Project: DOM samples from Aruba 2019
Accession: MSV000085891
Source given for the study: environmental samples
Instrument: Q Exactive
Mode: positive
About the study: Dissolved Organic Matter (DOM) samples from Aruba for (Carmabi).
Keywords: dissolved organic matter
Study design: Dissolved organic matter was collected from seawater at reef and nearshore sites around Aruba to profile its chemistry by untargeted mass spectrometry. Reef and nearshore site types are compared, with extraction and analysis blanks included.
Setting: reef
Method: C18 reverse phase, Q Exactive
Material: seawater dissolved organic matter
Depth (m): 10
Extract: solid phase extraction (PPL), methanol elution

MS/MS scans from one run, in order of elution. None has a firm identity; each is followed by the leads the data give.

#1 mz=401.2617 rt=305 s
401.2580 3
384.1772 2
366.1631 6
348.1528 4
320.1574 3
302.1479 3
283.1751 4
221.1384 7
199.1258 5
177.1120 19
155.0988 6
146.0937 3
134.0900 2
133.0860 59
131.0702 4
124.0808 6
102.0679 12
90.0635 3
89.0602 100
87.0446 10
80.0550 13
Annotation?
Fragments with one fitting formula: 133.0860 C6H13O3+, 89.0602 C4H9O2+, 87.0446 C4H7O2+. Commonly read as 133.0860 (polyethylene glycol unit), 89.0602 (polyethylene glycol unit), though other structures fit.

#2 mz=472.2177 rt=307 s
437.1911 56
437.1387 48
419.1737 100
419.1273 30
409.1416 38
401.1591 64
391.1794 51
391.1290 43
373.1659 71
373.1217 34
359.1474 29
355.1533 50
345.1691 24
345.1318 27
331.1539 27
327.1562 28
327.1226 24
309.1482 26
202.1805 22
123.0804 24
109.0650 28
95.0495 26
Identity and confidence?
Ion formula probably C22H34NO10+.

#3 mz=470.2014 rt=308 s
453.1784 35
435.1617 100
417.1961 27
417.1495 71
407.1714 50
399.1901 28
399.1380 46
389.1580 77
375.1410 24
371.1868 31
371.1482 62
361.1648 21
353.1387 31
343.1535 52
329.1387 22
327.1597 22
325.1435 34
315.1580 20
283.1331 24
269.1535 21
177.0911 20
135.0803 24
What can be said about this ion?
Ion formula C22H32NO10+; adduct and structure open.
Fragment ions: 135.0803 C9H11O+; 177.0911 C11H13O2+; 269.1535 C18H21O2+; 325.1435 C20H21O4+ (C2H11NO6 lost); 327.1597 C20H23O4+ (C2H9NO6 lost); 329.1387 C19H21O5+ (C3H11NO5 lost); 343.1535 C20H23O5+ (C2H9NO5 lost); 353.1387 C21H21O5+ (CH11NO5 lost); 361.1648 C20H25O6+ (C2H7NO4 lost); 399.1901 C19H29NO8+•; 407.1714 C21H27O8+ (CH5NO2 lost)

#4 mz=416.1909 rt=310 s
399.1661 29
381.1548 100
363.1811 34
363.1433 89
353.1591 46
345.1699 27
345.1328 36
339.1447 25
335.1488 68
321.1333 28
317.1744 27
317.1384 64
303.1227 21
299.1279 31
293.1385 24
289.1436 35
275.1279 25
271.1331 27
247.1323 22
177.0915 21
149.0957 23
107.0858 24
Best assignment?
Ion C19H30NO9+, likely [M+NH4]+ of C19H26O9; structure open.
Fragment ions: 107.0858 C8H11+; 149.0957 C10H13O+; 177.0915 C11H13O2+; 247.1323 C15H19O3+ (C4H11NO6 lost); 271.1331 C17H19O3+ (C2H11NO6 lost); 275.1279 C16H19O4+ (C3H11NO5 lost); 289.1436 C17H21O4+ (C2H9NO5 lost); 293.1385 C16H21O5+ (C3H9NO4 lost); 299.1279 C18H19O4+ (CH11NO5 lost); 303.1227 C17H19O5+ (C2H11NO4 lost); 317.1384 C18H21O5+ (CH9NO4 lost); 321.1333 C17H21O6+ (C2H9NO3 lost); 335.1488 C18H23O6+ (CH7NO3 lost); 339.1447 C17H23O7+ (C2H7NO2 lost); 345.1328 C19H21O6+ (H9NO3 lost); 353.1591 C18H25O7+ (CH5NO2 lost); 363.1433 C19H23O7+ (2 H2O + NH3 lost); 381.1548 C19H25O8+ (H2O + NH3 lost); 399.1661 C19H27O9+ (NH3 lost)

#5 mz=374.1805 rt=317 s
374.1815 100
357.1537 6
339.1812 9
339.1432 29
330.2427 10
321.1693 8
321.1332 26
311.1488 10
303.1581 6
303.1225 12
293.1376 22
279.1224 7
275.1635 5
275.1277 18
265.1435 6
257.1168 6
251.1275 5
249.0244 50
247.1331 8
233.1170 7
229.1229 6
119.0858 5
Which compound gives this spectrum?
Ion C17H28NO8+, likely [M+NH4]+ of C17H24O8; structure open.

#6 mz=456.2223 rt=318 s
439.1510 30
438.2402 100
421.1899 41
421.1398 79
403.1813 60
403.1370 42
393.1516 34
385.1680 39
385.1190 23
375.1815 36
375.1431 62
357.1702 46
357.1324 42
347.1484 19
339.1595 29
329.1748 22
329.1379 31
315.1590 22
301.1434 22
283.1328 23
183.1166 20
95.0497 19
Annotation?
Ion formula C22H34NO9+; adduct and structure open. A better scan would help confirm this.

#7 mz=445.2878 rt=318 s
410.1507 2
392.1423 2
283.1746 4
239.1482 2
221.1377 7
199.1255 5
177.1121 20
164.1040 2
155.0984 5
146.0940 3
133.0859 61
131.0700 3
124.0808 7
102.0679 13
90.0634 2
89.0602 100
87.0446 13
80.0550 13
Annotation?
Fragments with one fitting formula: 133.0859 C6H13O3+, 89.0602 C4H9O2+, 87.0446 C4H7O2+. Commonly read as 133.0859 (polyethylene glycol unit), 89.0602 (polyethylene glycol unit), though other structures fit.

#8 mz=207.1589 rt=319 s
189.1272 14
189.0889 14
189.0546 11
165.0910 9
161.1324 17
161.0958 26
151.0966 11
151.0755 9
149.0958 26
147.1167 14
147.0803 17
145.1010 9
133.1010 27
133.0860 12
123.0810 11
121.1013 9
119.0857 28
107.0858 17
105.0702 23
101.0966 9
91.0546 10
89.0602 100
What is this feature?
[M+H]+ of C10H22O4; a weak lead is Triethylene glycol monobutyl ether, CCCCOCCOCCOCCO or something close to it.
Fragment ions: 89.0602 C4H9O2+ (C6H14O2 lost); 91.0546 C7H7+ (C3H16O4 lost); 101.0966 C6H13O+ (C4H10O3 lost); 105.0702 C8H9+ (C2H14O4 lost); 107.0858 C8H11+ (C2H12O4 lost); 119.0857 C9H11+ (CH12O4 lost); 121.1013 C9H13+ (CH10O4 lost); 123.0810 C8H11O+ (C2H12O3 lost); 133.0860 C6H13O3+ (C4H10O lost); 151.0966 C6H15O4+ (C4H8 lost)

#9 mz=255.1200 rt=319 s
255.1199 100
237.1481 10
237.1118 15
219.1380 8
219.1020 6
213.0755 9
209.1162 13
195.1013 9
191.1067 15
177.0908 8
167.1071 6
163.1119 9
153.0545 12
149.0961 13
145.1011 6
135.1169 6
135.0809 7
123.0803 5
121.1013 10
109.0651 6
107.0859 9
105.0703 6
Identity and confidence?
Ion C11H20NaO5+, likely [M+Na]+ of C11H20O5; structure open. This ion alone may not settle the call.
Fragment ions: 105.0703 C8H9+ (C3H11NaO5 lost); 107.0859 C8H11+ (C3H9NaO5 lost); 109.0651 C7H9O+ (C4H11NaO4 lost); 121.1013 C9H13+ (C2H7NaO5 lost); 123.0803 C8H11O+ (C3H9NaO4 lost); 135.0809 C9H11O+ (C2H9NaO4 lost); 135.1169 C10H15+ (CH5NaO5 lost); 149.0961 C10H13O+ (CH7NaO4 lost); 153.0545 C8H9O3+ (C3H11NaO2 lost); 163.1119 C11H15O+ (H5NaO4 lost); 167.1071 C10H15O2+ (CH5NaO3 lost); 177.0908 C11H13O2+ (H7NaO3 lost); 195.1013 C11H15O3+ (H5NaO2 lost); 255.1199 C11H20NaO5+ precursor

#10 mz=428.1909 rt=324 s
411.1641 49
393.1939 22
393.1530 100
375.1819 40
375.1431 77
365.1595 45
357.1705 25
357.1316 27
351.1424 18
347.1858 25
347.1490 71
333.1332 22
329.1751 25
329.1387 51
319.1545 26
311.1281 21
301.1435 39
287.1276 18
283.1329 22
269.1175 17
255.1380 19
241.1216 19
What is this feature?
Ion C20H30NO9+, likely [M+NH4]+ of C20H26O9; structure open.
Fragment ions: 255.1380 C17H19O2+ (C3H11NO7 lost); 269.1175 C17H17O3+ (C3H13NO6 lost); 283.1329 C18H19O3+ (C2H11NO6 lost); 287.1276 C17H19O4+ (C3H11NO5 lost); 301.1435 C18H21O4+ (C2H9NO5 lost); 311.1281 C19H19O4+ (CH11NO5 lost); 319.1545 C18H23O5+ (C2H7NO4 lost); 329.1387 C19H21O5+ (CH9NO4 lost); 333.1332 C18H21O6+ (C2H9NO3 lost); 347.1490 C19H23O6+ (CH7NO3 lost); 365.1595 C19H25O7+ (CH5NO2 lost)

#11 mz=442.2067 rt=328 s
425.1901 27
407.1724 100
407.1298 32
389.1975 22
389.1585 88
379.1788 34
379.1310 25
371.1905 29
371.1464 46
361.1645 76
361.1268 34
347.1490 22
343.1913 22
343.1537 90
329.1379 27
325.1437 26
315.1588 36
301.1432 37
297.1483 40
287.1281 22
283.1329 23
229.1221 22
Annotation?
Ion C21H32NO9+, likely [M+NH4]+ of C21H28O9; structure open.
Fragment ions: 229.1221 C15H17O2+; 283.1329 C18H19O3+ (C3H13NO6 lost); 297.1483 C19H21O3+ (C2H11NO6 lost); 301.1432 C18H21O4+ (C3H11NO5 lost); 315.1588 C19H23O4+ (C2H9NO5 lost); 325.1437 C20H21O4+ (CH11NO5 lost); 329.1379 C19H21O5+ (C2H11NO4 lost); 343.1537 C20H23O5+ (CH9NO4 lost); 347.1490 C19H23O6+ (C2H9NO3 lost); 361.1645 C20H25O6+ (CH7NO3 lost)

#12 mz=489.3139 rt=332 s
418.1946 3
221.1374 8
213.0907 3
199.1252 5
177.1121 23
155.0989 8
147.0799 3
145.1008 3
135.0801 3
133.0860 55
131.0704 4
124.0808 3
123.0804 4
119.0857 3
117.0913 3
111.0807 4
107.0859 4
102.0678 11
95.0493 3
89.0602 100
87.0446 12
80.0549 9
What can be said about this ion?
Fragments with one fitting formula: 133.0860 C6H13O3+, 89.0602 C4H9O2+, 87.0446 C4H7O2+. Commonly read as 133.0860 (polyethylene glycol unit), 89.0602 (polyethylene glycol unit), though other structures fit.

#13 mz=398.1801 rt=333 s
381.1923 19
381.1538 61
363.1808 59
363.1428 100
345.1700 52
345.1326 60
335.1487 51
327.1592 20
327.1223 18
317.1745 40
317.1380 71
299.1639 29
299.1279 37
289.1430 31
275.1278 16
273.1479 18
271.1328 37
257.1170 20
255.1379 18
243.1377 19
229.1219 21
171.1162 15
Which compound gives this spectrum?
Ion C19H28NO8+, likely [M+NH4]+ of C19H24O8; structure open.
Fragment ions: 171.1162 C13H15+; 229.1219 C15H17O2+ (C4H11NO6 lost); 243.1377 C16H19O2+ (C3H9NO6 lost); 255.1379 C17H19O2+ (C2H9NO6 lost); 257.1170 C16H17O3+ (C3H11NO5 lost); 271.1328 C17H19O3+ (C2H9NO5 lost); 273.1479 C17H21O3+ (C2H7NO5 lost); 275.1278 C16H19O4+ (C3H9NO4 lost); 289.1430 C17H21O4+ (C2H7NO4 lost); 299.1279 C18H19O4+ (CH9NO4 lost); 317.1380 C18H21O5+ (CH7NO3 lost); 327.1223 C19H19O5+ (H9NO3 lost); 335.1487 C18H23O6+ (CH5NO2 lost)

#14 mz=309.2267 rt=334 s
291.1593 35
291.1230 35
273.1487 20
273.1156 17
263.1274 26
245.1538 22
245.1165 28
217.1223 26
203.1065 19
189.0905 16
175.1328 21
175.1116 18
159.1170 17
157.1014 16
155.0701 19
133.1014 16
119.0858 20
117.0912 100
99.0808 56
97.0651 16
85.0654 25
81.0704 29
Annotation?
Ion formula probably C15H33O6+.
Fragment ions: 81.0704 C6H9+; 85.0654 C5H9O+; 97.0651 C6H9O+; 99.0808 C6H11O+; 117.0912 C6H13O2+ (C9H20O4 lost); 119.0858 C9H11+ (C6H22O6 lost); 133.1014 C10H13+ (C5H20O6 lost); 155.0701 C8H11O3+ (C7H22O3 lost); 157.1014 C12H13+ (C3H20O6 lost); 159.1170 C12H15+ (C3H18O6 lost); 175.1328 C9H19O3+ (C6H14O3 lost)

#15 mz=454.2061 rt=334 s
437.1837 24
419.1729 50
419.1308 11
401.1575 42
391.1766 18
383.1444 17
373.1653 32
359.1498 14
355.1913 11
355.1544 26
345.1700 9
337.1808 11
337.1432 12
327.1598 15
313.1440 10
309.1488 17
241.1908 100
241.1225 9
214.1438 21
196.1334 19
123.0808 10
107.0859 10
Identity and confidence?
Ion formula C22H32NO9+; adduct and structure open. A better scan would help confirm this.
